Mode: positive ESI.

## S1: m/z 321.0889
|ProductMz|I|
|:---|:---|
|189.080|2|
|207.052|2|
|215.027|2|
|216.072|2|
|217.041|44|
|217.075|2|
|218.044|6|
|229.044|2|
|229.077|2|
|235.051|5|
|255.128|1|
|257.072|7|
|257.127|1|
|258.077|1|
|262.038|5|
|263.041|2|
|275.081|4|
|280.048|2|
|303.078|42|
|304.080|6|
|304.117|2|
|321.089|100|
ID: Likely metal adduct ion. tR 238 s.

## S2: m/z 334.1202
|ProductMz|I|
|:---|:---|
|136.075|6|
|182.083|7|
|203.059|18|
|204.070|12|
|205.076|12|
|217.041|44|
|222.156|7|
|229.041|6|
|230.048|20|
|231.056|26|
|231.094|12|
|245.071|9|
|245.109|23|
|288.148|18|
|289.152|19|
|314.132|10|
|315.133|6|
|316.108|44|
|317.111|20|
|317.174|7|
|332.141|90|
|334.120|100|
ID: Likely formula C16H16FN3O4 ([M+H]+, ion C16H17FN3O4+). Likely class: Quinolines and derivatives. tR 239 s.
Ranked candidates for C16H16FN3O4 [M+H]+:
O=CNCCNc1cc2c(cc1F)c(=O)c(C(=O)O)cn2C1CC1 (in silico): 0.17
CC1COc2c(N3CC(N)C3)c(F)cc3c(=O)c(C(=O)O)cn1c23: 0.08
other: 0.75
Peak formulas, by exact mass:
136.075 C8H10NO+
204.070 C11H9FN2O+•
217.041 C11H6FN2O2+
229.041 C12H6FN2O2+
245.109 C14H14FN2O+
316.108 C16H15FN3O3+
334.120 C16H17FN3O4+ precursor

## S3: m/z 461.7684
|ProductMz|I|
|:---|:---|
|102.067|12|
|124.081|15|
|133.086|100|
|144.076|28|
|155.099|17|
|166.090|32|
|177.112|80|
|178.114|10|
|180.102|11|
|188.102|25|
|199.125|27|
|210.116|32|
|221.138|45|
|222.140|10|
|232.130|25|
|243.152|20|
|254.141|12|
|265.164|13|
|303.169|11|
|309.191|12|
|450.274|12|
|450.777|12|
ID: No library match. No formula scored well. Fragments with one fitting formula: 144.076 C5H10N3O2+. tR 240 s.

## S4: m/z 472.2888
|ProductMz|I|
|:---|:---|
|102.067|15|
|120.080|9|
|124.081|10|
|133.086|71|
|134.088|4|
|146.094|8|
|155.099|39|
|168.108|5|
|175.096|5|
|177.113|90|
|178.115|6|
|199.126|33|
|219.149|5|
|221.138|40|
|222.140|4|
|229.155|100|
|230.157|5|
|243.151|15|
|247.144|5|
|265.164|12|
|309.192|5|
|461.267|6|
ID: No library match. No formula scored well. Fragments with one fitting formula: 133.086 C6H13O3+, 120.080 C8H10N+. tR 241 s.

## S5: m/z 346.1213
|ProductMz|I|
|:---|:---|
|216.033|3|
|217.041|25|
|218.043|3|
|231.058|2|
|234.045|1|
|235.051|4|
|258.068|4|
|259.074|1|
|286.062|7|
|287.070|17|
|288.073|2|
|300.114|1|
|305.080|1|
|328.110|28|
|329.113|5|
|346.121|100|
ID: [M+H]+ of C17H16FN3O4, probably 3-oxociprofloxacin, O=C1CN(c2cc3c(cc2F)c(=O)c(C(=O)O)cn3C2CC2)CCN1. Likely class: Quinolines and derivatives. tR 242 s.
Ranked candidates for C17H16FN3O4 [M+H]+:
3-oxociprofloxacin, O=C1CN(c2cc3c(cc2F)c(=O)c(C(=O)O)cn3C2CC2)CCN1: 0.72
other: 0.28
Peak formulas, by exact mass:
217.041 C11H6FN2O2+
258.068 C13H9FN3O2+
286.062 C14H9FN3O3+
300.114 C16H15FN3O2+
328.110 C17H15FN3O3+
346.121 C17H17FN3O4+ precursor

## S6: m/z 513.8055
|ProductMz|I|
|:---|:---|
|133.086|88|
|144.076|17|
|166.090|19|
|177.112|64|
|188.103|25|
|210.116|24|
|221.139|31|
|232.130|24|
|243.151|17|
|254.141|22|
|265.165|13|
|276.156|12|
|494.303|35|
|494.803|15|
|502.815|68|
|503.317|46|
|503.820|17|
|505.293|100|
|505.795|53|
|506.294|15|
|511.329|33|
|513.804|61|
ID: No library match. No formula scored well. Fragments with one fitting formula: 144.076 C5H10N3O2+. tR 243 s.

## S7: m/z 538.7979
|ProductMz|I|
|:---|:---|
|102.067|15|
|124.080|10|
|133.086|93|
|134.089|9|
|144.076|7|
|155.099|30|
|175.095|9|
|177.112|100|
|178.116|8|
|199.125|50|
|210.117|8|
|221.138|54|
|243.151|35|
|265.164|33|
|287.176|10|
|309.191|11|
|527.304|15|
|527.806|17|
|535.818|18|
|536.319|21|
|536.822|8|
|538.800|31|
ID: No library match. No formula scored well. Fragments with one fitting formula: 144.076 C5H10N3O2+, 133.086 C6H13O3+. tR 246 s.

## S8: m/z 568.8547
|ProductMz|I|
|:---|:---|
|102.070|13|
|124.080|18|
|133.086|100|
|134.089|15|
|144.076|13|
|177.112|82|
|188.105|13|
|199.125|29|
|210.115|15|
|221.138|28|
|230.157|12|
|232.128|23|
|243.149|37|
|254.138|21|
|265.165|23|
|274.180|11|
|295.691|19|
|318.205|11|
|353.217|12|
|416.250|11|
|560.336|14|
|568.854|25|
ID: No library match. No formula scored well. Fragments with one fitting formula: 144.076 C5H10N3O2+. tR 250 s.

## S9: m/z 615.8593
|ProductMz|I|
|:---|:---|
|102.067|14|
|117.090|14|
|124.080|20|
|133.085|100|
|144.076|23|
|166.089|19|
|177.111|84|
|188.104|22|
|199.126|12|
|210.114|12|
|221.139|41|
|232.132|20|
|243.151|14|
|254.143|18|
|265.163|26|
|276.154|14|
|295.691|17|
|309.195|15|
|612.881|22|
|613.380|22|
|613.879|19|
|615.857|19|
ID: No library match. No formula scored well. Fragments with one fitting formula: 144.076 C5H10N3O2+. tR 251 s.

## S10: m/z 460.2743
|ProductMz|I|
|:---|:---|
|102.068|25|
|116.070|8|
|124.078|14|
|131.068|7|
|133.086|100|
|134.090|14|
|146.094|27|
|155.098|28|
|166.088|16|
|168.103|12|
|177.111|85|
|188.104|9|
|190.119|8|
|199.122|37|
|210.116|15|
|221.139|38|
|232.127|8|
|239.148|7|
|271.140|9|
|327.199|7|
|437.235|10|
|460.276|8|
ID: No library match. No formula scored well. Fragments with one fitting formula: 133.086 C6H13O3+, 116.070 C5H10NO2+. tR 256 s.

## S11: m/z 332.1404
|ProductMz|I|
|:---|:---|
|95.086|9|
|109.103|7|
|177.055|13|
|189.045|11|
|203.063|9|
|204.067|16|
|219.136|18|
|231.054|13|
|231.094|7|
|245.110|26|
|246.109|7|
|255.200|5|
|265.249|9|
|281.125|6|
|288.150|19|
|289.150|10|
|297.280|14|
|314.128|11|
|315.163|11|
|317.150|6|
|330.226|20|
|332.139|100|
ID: Likely formula C17H18FN3O3 ([M+H]+, ion C17H19FN3O3+). tR 259 s.

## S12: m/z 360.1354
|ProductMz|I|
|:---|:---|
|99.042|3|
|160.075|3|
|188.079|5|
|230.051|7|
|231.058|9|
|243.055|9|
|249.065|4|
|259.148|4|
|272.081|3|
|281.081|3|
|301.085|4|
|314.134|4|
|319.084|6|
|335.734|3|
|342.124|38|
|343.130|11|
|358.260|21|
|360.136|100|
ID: Tentatively O=CN1CCN(c2cc3c(cc2F)c(=O)c(C(=O)O)cn3C2CC2)CC1 or a related isomer (C18H18FN3O4, [M+H]+). Likely class: Quinolines and derivatives. tR 259 s.
Ranked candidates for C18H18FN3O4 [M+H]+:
O=CN1CCN(c2cc3c(cc2F)c(=O)c(C(=O)O)cn3C2CC2)CC1: 0.27
CN1CCN(c2cc3c(cc2F)c(=O)c(C(=O)O)cn3C2CC2)CC1=O: 0.24
O=C1CCN(c2cc3c(cc2F)c(=O)c(C(=O)O)cn3C2CC2)CCN1: 0.09
other: 0.40
Peak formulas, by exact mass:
160.075 C10H10NO+
249.065 C15H9N2O2+
259.148 C15H18FN3+•
272.081 C17H10N3O+
281.081 C17H13O4+
342.124 C18H17FN3O3+
360.136 C18H19FN3O4+ precursor

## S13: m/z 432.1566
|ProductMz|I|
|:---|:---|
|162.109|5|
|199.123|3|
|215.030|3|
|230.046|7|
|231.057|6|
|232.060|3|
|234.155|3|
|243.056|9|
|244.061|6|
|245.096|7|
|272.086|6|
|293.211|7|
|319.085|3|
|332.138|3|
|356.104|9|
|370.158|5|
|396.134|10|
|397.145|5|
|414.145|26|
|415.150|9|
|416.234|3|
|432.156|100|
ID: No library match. No formula scored well. Mass differences fit H2O to 414.145, 2 H2O to 396.134. tR 260 s.

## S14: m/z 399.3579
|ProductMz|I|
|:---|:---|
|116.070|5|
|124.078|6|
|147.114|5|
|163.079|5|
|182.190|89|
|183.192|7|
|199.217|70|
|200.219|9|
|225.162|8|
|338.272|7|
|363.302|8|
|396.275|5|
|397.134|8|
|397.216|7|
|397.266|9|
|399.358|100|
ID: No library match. Tentative formulas, best first: C23H47N2O3+, score 0.26. Fragments with one fitting formula: 116.070 C5H10NO2+. tR 262 s.

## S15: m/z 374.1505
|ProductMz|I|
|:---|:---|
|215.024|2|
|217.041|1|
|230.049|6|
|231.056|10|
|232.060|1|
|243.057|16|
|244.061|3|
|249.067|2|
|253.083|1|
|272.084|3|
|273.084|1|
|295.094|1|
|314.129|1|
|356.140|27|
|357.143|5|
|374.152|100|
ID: Tentatively N-acetylciprofloxacin, CC(=O)N1CCN(c2cc3c(cc2F)c(=O)c(C(=O)O)cn3C2CC2)CC1 or a related isomer (C19H20FN3O4, [M+H]+). Likely class: Quinolines and derivatives. tR 262 s.
Ranked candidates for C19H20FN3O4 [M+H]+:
N-acetylciprofloxacin, CC(=O)N1CCN(c2cc3c(cc2F)c(=O)c(C(=O)O)cn3C2CC2)CC1: 0.39
other: 0.61
Peak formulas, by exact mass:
217.041 C11H6FN2O2+
230.049 C12H7FN2O2+•
231.056 C12H8FN2O2+
243.057 C13H8FN2O2+
249.067 C12H10FN2O3+
356.140 C19H19FN3O3+
374.152 C19H21FN3O4+ precursor

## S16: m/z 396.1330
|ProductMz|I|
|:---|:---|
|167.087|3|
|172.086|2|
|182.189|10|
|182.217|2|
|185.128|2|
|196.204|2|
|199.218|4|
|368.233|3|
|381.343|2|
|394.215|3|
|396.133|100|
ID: Composition C19H20FN3NaO4+; not identified further. Another ion of the same compound would help confirm this. tR 264 s.

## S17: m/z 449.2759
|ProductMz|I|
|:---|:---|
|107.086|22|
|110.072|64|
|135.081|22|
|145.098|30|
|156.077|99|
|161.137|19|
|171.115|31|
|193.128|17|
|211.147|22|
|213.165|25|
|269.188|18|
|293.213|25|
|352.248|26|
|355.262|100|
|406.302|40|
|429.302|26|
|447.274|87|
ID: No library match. No formula scored well. Fragments with one fitting formula: 135.081 C9H11O+, 107.086 C8H11+. tR 275 s.

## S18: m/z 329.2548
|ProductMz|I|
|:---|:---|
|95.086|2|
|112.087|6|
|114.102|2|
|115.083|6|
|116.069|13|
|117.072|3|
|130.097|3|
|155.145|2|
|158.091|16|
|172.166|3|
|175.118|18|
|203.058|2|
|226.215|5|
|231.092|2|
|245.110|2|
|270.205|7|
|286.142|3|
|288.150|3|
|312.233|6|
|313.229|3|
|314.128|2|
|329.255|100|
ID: Tentatively C10:0 N-Acyl Arginine, CCCCCCCCCC(=O)NC(CCCNC(=N)N)C(=O)O or a related isomer (C16H32N4O3, [M+H]+). This structure is predicted, not taken from a compound database. Likely class: Carboxylic acids and derivatives. tR 276 s.
Ranked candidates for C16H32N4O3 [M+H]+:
C10:0 N-Acyl Arginine, CCCCCCCCCC(=O)NC(CCCNC(=N)N)C(=O)O (in silico): 0.76
other: 0.24
Peak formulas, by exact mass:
95.086 C7H11+
112.087 C5H10N3+
114.102 C5H12N3+
130.097 C5H12N3O+
158.091 C6H12N3O2+
175.118 C6H15N4O2+
226.215 C14H28NO+
329.255 C16H33N4O3+ precursor

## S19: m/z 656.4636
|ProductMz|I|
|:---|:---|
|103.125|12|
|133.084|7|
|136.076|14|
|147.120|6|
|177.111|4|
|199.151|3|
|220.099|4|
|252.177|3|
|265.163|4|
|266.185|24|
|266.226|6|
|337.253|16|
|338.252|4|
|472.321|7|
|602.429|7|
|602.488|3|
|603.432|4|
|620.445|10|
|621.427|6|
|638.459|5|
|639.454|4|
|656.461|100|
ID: Ion formula probably C38H62N3O6+. tR 277 s.
Peak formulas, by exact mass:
136.076 C8H10NO+
220.099 C15H12N2+•
265.163 C12H25O6+
266.185 C14H24N3O2+
337.253 C24H33O+
338.252 C16H36NO6+
602.429 C38H56N3O3+
603.432 C35H59N2O6+
620.445 C38H58N3O4+
621.427 C38H57N2O5+
656.461 C38H62N3O6+ precursor

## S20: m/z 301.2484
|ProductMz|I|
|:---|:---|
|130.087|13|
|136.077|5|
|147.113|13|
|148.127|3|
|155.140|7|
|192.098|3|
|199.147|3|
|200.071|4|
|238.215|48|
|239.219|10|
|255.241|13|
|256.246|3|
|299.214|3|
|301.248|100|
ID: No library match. Tentative formulas, best first: C16H33N2O3+, score 0.79. The first would be C16H32N2O3 as [M+H]+. If C16H33N2O3+: fragment formulas: 255.241 C15H31N2O+, 238.215 C15H28NO+, 147.113 C6H15N2O2+, 130.087 C6H12NO2+. Mass differences fit CH2O2 to 255.241. tR 278 s.

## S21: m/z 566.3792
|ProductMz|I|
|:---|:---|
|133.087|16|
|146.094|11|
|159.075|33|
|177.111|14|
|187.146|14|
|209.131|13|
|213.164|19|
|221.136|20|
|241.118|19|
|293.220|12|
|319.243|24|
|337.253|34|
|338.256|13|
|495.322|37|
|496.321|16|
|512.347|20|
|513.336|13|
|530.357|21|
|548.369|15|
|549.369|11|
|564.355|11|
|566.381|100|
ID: Tentatively Citrulline-CA, CC(CCC(=O)NC(CCCNC(N)=O)C(=O)O)C1CCC2C3C(O)CC4CC(O)CCC4(C)C3CC(O)C12C or a related isomer (C30H51N3O7, [M+H]+). Likely class: Steroids and steroid derivatives. tR 278 s.
Ranked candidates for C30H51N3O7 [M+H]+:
Citrulline-CA, CC(CCC(=O)NC(CCCNC(N)=O)C(=O)O)C1CCC2C3C(O)CC4CC(O)CCC4(C)C3CC(O)C12C: 0.21
other: 0.79
Peak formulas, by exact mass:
159.075 C6H11N2O3+
213.164 C16H21+
241.118 C11H17N2O4+
495.322 C30H43N2O4+
512.347 C30H46N3O4+
530.357 C30H48N3O5+
548.369 C30H50N3O6+
566.381 C30H52N3O7+ precursor

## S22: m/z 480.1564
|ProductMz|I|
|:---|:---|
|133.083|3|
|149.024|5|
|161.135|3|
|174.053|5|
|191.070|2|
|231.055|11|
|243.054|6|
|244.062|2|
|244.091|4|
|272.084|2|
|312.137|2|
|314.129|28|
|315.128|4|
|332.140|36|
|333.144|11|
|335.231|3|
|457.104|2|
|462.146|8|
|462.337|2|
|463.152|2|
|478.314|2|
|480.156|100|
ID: Tentatively O=C(O)c1ccccc1C(=O)N1CCN(c2cc3c(cc2F)c(=O)c(C(=O)O)cn3C2CC2)CC1 (C25H22FN3O6, [M+H]+). tR 285 s.
Ranked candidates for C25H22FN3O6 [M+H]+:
O=C(O)c1ccccc1C(=O)N1CCN(c2cc3c(cc2F)c(=O)c(C(=O)O)cn3C2CC2)CC1: 0.68
other: 0.32
Peak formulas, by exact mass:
244.091 C9H14N3O5+
272.084 C14H11FN3O2+
315.128 C21H16FN2+
462.146 C25H21FN3O5+
480.156 C25H23FN3O6+ precursor

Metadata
Organism or sample type: Homo sapiens
Acquired on: maXis
Study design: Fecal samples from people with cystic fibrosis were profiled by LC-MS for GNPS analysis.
Material: feces
Clinical group: cystic fibrosis
Data set: CF Fecal study
